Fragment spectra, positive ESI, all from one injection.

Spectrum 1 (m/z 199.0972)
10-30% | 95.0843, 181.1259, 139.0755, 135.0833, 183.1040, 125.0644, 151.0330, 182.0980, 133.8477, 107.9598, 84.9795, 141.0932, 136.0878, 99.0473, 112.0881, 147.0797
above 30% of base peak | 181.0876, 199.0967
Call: Composition C10H15O4+; not identified further. Some main peaks are unassigned, so the spectrum may be mixed. Retention 2.1 min.

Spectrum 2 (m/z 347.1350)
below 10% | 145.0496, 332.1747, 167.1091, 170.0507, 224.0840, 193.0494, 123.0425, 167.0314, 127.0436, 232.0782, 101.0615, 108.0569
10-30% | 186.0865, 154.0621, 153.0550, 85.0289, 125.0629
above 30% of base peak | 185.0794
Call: C15H23O9+; most likely C15H22O9 as [M+H]+. No structure assigned. Retention 2.1 min.

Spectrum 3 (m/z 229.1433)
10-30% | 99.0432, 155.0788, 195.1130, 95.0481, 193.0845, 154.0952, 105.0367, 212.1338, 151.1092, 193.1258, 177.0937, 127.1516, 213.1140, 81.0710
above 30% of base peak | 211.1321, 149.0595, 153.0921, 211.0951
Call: Tentative composition C12H21O4+. Some main peaks are unassigned, so the spectrum may be mixed. Retention 2.2 min.

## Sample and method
Sample origin: Homo sapiens
Acquired on: maXis
Preparation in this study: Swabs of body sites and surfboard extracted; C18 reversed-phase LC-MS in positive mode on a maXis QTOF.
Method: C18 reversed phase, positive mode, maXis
Material: skin swab: Eye
Data set: Surferbiome Ireland
Repository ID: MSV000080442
